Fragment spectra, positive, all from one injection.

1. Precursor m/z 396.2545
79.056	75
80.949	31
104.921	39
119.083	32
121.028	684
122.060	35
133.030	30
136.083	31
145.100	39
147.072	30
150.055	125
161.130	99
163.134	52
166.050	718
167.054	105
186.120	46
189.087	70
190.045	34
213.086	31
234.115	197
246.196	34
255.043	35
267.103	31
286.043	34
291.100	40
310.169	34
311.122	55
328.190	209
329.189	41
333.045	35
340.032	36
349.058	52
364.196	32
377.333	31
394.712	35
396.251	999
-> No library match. Tentative formulas, best first: C25H34NO3+, score 0.60. The first would be C25H33NO3 as [M+H]+. If C25H34NO3+: main product ions: 329.189 C24H25O+, 328.190 C20H26NO3+, 267.103 C17H15O3+, 166.050 C8H8NO3+, 163.134 C8H19O3+, 150.055 C8H8NO2+, 133.030 C8H5O2+, 122.060 C7H8NO+, 121.028 C7H5O2+. Retention 503 s.

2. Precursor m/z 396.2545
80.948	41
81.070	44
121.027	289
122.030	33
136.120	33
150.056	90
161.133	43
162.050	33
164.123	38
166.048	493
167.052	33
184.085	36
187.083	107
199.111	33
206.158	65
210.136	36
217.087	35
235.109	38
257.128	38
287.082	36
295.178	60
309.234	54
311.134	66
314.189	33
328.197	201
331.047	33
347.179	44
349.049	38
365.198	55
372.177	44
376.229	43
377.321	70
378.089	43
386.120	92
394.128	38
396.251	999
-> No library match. Formula: undetermined. Fragments with one fitting formula: 161.133 C12H17+, 81.070 C6H9+. Retention 504 s.

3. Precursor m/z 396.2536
81.073	29
107.084	43
119.085	37
121.029	636	C7H5O2+
121.103	120
122.034	108
133.035	36
133.098	56
135.120	48
138.048	31
150.055	218	C8H8NO2+
161.134	72	C12H17+
163.149	52	C12H19+
164.076	35
166.050	975	C8H8NO3+
188.094	49
195.117	31
199.078	34
206.156	73
217.040	38
234.109	77
243.103	31
244.025	37
264.127	35
307.063	96
311.126	44
312.134	42
326.158	72
328.190	325	C20H26NO3+ loss of C5H8
363.117	94
364.130	32
380.322	44
384.207	36
386.172	35
394.239	71
396.255	999	C25H34NO3+ (precursor)
-> Ion C25H34NO3+, likely [M+H]+ of C25H33NO3; structure open. This scan alone may not settle the call. Estimated probability 0.76. Retention 502 s.

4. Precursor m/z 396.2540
90.022	33
105.034	40
107.083	28
121.029	217	C7H5O2+
122.062	74
129.945	34
133.019	28
148.021	50
150.055	195	C8H8NO2+
151.053	35
159.036	31
161.109	33
161.133	118	C12H17+
163.147	41
166.050	999	C8H8NO3+
167.052	82
193.082	28
196.121	43
206.154	62	C13H20NO+
234.081	37
234.114	127
241.048	28
250.162	60
263.109	65
264.156	29
273.085	29
283.095	29
285.037	29
286.074	28
313.145	77
328.188	192
328.899	29
349.064	30
350.067	28
385.121	63
396.254	918	C25H34NO3+ (precursor)
-> Ion C25H34NO3+, likely [M+H]+ of C25H33NO3; structure open. This scan alone may not settle the call. Estimated probability 0.76. Retention 507 s.

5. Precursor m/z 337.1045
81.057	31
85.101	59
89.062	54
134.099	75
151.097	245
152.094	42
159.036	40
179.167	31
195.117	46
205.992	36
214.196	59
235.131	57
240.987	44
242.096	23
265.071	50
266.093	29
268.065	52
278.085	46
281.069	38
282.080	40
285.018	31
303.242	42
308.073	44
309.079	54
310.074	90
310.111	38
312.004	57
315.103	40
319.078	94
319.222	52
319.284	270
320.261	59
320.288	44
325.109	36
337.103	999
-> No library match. Formula: undetermined. Fragments with one fitting formula: 151.097 C6H15O4+, 85.101 C6H13+. Retention 507 s.

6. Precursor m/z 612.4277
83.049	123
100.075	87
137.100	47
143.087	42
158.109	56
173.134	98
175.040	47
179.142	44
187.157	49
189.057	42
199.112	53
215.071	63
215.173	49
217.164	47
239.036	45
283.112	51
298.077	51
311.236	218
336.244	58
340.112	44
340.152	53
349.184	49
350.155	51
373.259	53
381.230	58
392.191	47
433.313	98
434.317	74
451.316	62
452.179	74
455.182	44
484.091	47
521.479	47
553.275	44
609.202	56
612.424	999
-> Ion formula probably C37H58NO6+. Retention 509 s.

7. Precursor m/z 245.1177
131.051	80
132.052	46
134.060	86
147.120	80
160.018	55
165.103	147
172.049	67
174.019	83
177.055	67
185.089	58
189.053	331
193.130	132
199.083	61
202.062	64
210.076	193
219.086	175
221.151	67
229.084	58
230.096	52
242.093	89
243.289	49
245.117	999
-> Ion formula probably C15H17O3+. Retention 504 s.

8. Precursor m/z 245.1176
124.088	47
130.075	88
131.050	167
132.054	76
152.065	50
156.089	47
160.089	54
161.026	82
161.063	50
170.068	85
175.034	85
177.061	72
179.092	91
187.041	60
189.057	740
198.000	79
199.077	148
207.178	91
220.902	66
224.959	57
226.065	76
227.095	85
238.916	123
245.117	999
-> Ion C15H17O3+, likely [M+H]+ of C15H16O3; structure open. Retention 506 s.

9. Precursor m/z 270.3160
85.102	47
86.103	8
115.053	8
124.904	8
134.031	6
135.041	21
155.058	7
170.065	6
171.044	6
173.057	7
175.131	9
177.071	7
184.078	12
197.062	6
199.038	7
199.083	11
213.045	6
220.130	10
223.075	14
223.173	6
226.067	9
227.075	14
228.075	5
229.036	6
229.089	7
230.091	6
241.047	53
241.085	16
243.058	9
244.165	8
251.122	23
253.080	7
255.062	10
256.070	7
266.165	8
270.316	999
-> Ion formula probably C18H40N+. Retention 501 s.

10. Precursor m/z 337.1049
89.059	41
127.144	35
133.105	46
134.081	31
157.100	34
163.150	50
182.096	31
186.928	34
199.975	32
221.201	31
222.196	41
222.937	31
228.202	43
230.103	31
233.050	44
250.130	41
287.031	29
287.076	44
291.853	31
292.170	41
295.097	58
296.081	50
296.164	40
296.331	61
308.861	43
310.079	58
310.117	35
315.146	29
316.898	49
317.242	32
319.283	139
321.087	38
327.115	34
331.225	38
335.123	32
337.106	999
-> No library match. Formula: undetermined. Fragments with one fitting formula: 134.081 C5H12NO3+, 89.059 C4H9O2+. Often a marker: 89.059 (polyethylene glycol unit); isomers are possible. Retention 508 s.

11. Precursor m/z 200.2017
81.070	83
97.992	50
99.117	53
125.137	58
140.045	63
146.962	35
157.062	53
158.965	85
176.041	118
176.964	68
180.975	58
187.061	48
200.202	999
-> Ion formula probably C12H26NO+. This scan alone may not settle the call. Retention 501 s.

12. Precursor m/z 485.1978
131.052	95
134.061	32
159.044	49	C10H7O2+
160.050	32
166.096	32
167.086	34
168.061	35
173.096	43	C12H13O+
189.055	999	C11H9O3+
190.061	192
203.070	341
204.077	78
216.078	40
229.087	109
234.125	34
243.103	178	C15H15O3+
255.086	74	C12H15O6+
255.117	45	C20H15+
256.096	30
269.118	49	C17H17O3+
281.115	33
283.135	162
309.148	253	C20H21O3+
310.152	48
363.087	483	C21H15O6+
364.089	102
377.100	188
378.102	33
389.101	81	C23H17O6+ loss of C7H12
391.114	33
394.221	64
396.213	35
403.121	33
482.265	32
483.406	38
485.196	713	C30H29O6+ (precursor)
-> Ion C30H29O6+, likely [M+H]+ of C30H28O6; structure open. Estimated probability 0.87. Retention 506 s.

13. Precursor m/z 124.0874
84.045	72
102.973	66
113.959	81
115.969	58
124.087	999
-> Ion formula probably C6H10N3+. Retention 509 s.

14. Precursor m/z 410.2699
86.024	70	C3H4NO2+
121.029	263	C7H5O2+
121.103	26
141.079	32
162.055	31
164.070	32
180.066	926	C9H10NO3+
181.069	69
195.083	24
204.046	24
245.084	35
246.086	32
248.129	142	C14H18NO3+
249.101	24
255.035	31
262.069	25
277.905	24
299.181	27
308.075	52
327.108	139
336.116	52
342.193	33
349.147	85
355.143	73
364.148	103
366.977	32
367.146	36
373.155	34
373.657	32
375.713	26
376.155	46
384.655	95
385.163	26
406.145	24
408.225	57
410.268	999	C26H36NO3+ (precursor)
-> Ion formula probably C26H36NO3+. Estimated probability 0.60. Retention 501 s.

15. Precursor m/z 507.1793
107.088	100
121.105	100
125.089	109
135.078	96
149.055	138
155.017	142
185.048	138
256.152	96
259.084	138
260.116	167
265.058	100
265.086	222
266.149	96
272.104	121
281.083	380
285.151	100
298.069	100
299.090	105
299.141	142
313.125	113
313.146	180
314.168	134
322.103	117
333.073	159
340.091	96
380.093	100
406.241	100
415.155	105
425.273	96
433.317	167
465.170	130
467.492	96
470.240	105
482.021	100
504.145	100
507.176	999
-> Ion formula probably C30H28NaO6+. This scan alone may not settle the call. Retention 508 s.

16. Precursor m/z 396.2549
82.065	35
121.028	152	C7H5O2+
122.063	106
132.056	40
150.057	132
151.056	41
161.136	51
163.155	39
166.050	999	C8H8NO3+
167.054	44
179.074	34
188.072	39
207.084	39
234.111	201
235.112	37
250.173	41
272.055	70
273.061	56
274.081	54
280.064	46
286.154	35
304.061	40
306.186	47	C21H24NO+ loss of C4H10O2
313.134	42
314.976	39
328.149	56
328.186	148
329.201	46
333.219	40
346.156	39
349.060	97
355.183	34
377.018	41
384.988	34
394.691	61
396.254	961	C25H34NO3+ (precursor)
-> Ion formula probably C25H34NO3+. This scan alone may not settle the call. Estimated probability 0.86. Retention 505 s.

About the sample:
Sample origin: Citrus sinensis
Instrument: maXis 4G
Preparation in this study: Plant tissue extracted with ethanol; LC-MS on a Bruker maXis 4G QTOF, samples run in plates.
Material: Roots
Strain: Valencia
Hlb disease rating: 2.5
Genotype: rootstock: Swingle
Health: Unclassified
Project: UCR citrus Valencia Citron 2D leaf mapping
